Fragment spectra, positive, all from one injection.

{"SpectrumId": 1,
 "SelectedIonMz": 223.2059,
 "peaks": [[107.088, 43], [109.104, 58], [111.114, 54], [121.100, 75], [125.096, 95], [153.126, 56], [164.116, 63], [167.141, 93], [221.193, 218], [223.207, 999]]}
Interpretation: Ion formula C15H27O+; adduct and structure open. tR 582 s.

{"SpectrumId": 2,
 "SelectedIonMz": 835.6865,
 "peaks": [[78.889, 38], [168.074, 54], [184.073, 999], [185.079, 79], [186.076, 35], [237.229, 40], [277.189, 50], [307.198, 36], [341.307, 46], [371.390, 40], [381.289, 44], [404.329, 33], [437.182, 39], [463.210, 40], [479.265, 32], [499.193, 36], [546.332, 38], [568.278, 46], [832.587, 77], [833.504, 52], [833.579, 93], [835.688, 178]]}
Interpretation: Tentative composition C46H96N2O8P+. tR 594 s.
Fragment ions: 184.073 C5H15NO4P+; 835.688 C46H96N2O8P+ precursor

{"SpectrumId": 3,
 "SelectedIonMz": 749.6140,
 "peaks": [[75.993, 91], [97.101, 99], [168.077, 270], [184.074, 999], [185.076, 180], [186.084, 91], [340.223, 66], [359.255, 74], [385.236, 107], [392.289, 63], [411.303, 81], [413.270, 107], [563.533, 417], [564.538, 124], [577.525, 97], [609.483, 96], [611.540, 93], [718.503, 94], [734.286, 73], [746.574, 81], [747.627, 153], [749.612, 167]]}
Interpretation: A weak lead: PC O-33:1, C41H82NO7P, [M+NH4]+. tR 597 s.
Fragment ions: 97.101 C7H13+; 168.077 C5H15NO3P+; 184.074 C5H15NO4P+; 340.223 C15H35NO5P+; 413.270 C19H42O7P+; 609.483 C33H70O7P+; 749.612 C41H86N2O7P+ precursor

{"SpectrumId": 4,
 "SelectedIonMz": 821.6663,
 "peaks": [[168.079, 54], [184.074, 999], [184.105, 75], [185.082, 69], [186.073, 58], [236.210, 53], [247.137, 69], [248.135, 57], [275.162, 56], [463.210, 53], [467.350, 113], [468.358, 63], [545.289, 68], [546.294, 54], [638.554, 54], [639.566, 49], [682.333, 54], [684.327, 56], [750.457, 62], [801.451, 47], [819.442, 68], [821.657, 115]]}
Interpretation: C45H94N2O8P+; most likely C45H93N2O8P as [M+H]+. No structure assigned. Class: Glycerophospholipids. A better scan would help confirm this. tR 591 s.
Fragment ions: 168.079 C5H15NO3P+; 184.074 C5H15NO4P+; 185.082 C9H13O4+; 275.162 C12H23N2O5+; 467.350 C24H52O6P+; 638.554 C35H77NO6P+; 639.566 C38H75N2O5+

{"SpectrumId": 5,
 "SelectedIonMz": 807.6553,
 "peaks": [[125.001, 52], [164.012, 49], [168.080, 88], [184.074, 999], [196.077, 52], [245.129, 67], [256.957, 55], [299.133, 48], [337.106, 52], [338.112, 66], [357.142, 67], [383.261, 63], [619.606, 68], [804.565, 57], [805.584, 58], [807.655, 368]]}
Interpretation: C44H92N2O8P+; most likely C44H88NO8P as [M+NH4]+. No structure assigned. tR 564 s.
Fragment ions: 125.001 C2H6O4P+; 164.012 C4H7NO4P+; 168.080 C12H10N+; 184.074 C5H15NO4P+; 196.077 C13H10NO+; 619.606 C41H79O3+; 807.655 C44H92N2O8P+ precursor

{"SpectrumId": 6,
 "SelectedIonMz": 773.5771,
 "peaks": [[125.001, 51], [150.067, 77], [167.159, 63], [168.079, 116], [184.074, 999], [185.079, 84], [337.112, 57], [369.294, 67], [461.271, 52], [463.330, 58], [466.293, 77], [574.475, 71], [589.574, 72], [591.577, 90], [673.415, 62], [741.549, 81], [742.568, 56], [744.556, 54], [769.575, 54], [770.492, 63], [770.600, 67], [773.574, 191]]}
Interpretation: C42H82N2O8P+; most likely C42H78NO8P as [M+NH4]+. No structure assigned. tR 561 s.
Fragment ions: 125.001 C2H6O4P+; 168.079 C5H15NO3P+; 184.074 C5H15NO4P+; 466.293 C22H45NO7P+; 744.556 C41H79NO8P+ (CH3N lost); 773.574 C42H82N2O8P+ precursor

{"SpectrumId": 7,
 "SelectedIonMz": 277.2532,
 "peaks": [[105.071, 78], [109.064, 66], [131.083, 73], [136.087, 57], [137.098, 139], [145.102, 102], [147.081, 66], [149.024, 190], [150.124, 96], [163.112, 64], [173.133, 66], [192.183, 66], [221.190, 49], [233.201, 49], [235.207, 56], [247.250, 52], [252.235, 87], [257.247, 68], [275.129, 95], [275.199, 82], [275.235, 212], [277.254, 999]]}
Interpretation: Tentative composition C19H33O+. tR 580 s.

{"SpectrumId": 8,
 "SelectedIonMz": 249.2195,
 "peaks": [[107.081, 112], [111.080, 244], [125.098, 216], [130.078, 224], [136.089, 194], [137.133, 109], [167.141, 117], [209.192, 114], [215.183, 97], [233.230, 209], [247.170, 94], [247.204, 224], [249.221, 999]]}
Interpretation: Tentative composition C15H30NaO+. This ion alone may not settle the call. tR 582 s.

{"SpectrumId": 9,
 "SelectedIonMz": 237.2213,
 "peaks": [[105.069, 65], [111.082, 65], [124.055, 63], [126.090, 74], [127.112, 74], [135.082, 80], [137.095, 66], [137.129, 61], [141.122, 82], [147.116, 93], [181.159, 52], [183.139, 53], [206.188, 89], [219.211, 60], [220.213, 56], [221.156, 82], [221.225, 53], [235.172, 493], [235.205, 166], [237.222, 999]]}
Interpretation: Tentative composition C16H29O+. tR 599 s.

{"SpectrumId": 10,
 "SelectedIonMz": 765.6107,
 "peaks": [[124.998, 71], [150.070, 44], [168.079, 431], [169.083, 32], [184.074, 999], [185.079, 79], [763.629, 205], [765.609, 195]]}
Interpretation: A weak lead: PC 33:0, C41H82NO8P, [M+NH4]+. tR 588 s.
Fragment ions: 124.998 C4HN2O3+; 168.079 C5H15NO3P+; 184.074 C5H15NO4P+; 765.609 C41H86N2O8P+ precursor

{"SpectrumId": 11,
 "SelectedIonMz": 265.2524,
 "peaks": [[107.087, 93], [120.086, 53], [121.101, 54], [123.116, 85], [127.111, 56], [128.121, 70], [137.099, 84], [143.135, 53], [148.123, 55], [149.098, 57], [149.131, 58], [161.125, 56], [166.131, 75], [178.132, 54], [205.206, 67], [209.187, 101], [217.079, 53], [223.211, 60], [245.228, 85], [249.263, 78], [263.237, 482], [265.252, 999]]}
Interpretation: Tentative composition C18H33O+. tR 568 s.

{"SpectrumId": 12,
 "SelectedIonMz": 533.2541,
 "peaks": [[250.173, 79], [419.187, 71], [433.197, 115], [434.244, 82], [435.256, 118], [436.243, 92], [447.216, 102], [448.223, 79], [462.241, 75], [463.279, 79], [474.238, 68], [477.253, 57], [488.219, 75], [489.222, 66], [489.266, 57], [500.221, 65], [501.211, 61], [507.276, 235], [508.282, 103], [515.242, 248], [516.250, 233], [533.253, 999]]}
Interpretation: Mass differences fit H2O to 515.242, CO2 to 489.266. Formula: undetermined. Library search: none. tR 581 s.

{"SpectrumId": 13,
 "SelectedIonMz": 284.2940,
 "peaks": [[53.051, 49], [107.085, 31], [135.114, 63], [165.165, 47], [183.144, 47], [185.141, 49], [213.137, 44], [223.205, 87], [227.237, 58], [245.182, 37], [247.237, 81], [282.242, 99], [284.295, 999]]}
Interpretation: Tentative composition C18H38NO+. tR 588 s.

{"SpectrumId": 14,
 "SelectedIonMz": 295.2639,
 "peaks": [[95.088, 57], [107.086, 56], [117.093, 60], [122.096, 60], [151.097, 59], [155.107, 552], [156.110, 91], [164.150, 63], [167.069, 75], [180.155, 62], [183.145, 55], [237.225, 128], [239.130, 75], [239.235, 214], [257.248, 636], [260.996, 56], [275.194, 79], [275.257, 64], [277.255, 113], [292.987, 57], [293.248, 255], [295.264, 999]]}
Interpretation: Tentative composition C19H35O2+. tR 578 s.
Ranked candidates for C19H34O2 [M+H]+: Sterculic acid, CCCCCCCCC1=C(CCCCCCCC(=O)O)C1 (0.10); CCC(C)CC(C)CC(C)C=C(C)C1=C(C)CC(C)(O)O1 (0.05); not listed (0.85)
Fragment ions: 107.086 C8H11+; 155.107 C9H15O2+; 257.248 C16H33O2+ (C3H2 lost); 277.255 C19H33O+ (H2O lost); 295.264 C19H35O2+ precursor

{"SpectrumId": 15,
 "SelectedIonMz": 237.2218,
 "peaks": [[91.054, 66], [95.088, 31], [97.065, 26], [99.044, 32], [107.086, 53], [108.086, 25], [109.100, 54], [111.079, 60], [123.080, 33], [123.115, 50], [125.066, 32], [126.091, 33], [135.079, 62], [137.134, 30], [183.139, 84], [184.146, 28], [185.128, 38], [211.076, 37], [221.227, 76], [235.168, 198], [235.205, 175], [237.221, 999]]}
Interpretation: Ion formula C16H29O+; adduct and structure open. A better scan would help confirm this. tR 566 s.

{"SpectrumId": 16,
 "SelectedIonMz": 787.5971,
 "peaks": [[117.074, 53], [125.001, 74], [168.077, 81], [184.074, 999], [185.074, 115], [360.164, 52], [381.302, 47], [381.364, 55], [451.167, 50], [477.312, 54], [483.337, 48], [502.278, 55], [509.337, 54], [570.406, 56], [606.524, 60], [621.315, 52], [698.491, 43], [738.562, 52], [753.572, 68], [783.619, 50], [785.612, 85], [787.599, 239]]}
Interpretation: C43H84N2O8P+; most likely C43H83N2O8P as [M+H]+. No structure assigned. tR 586 s.
Fragment ions: 125.001 C2H6O4P+; 168.077 C5H15NO3P+; 184.074 C5H15NO4P+; 477.312 C23H46N2O6P+; 483.337 C26H48N2O4P+; 509.337 C24H50N2O7P+; 787.599 C43H84N2O8P+ precursor

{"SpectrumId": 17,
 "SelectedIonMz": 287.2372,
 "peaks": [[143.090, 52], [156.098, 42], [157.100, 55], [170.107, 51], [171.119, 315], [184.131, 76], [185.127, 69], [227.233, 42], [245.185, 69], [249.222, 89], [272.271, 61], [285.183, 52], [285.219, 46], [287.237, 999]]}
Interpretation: Tentative composition C20H31O+. tR 600 s.

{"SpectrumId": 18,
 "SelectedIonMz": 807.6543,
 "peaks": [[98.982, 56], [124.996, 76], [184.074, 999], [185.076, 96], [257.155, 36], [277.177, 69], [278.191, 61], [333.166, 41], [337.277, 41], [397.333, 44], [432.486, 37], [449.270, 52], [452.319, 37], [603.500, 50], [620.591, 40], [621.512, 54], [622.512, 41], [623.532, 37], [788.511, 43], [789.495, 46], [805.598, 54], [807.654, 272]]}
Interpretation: Tentative composition C44H92N2O8P+. tR 593 s.
Fragment ions: 184.074 C5H15NO4P+; 277.177 C12H25N2O5+; 807.654 C44H92N2O8P+ precursor

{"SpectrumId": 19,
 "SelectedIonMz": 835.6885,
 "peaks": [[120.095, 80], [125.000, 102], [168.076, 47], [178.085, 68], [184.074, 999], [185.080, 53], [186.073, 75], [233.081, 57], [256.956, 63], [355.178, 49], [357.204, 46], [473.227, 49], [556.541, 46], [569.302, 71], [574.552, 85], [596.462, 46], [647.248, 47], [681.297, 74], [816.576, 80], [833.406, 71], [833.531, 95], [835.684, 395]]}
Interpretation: Tentative composition C46H96N2O8P+. tR 564 s.
Fragment ions: 125.000 C2H6O4P+; 184.074 C5H15NO4P+; 233.081 C13H13O4+; 596.462 C31H67NO7P+; 835.684 C46H96N2O8P+ precursor

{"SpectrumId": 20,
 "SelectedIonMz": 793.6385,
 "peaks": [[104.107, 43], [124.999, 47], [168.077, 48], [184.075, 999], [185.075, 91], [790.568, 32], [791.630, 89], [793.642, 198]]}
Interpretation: C43H90N2O8P+; most likely C43H86NO8P as [M+NH4]+. No structure assigned. Class: Glycerophospholipids. tR 576 s.
Fragment ions: 104.107 C5H14NO+; 793.642 C43H90N2O8P+ precursor

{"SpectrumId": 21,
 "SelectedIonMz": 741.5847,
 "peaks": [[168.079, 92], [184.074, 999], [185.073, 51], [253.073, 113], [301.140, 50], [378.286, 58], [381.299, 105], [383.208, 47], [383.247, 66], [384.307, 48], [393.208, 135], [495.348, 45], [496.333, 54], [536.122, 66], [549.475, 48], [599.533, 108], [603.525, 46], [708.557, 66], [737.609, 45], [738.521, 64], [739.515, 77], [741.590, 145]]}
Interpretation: Tentative composition C42H82N2O6P+. A better scan would help confirm this. tR 603 s.
Fragment ions: 168.079 C5H15NO3P+; 184.074 C5H15NO4P+; 383.208 C19H32N2O4P+; 549.475 C30H66N2O4P+; 741.590 C42H82N2O6P+ precursor

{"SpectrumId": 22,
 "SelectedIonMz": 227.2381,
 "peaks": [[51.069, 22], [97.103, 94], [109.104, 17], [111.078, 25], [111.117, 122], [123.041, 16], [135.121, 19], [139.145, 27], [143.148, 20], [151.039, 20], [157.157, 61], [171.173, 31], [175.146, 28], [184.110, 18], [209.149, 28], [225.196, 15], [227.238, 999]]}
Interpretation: Tentative composition C15H31O+. tR 583 s.

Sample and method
Sample origin: Tunicata
Instrument: Bruker Maxis qTOF
Study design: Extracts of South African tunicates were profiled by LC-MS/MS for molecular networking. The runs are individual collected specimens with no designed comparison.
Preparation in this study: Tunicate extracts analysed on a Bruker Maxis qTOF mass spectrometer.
Setting: South Africa marine collection
Method: Bruker Maxis qTOF
Material: tunicate extract
Project: South African Tunicate Collection
Keywords: Tunicates
Repository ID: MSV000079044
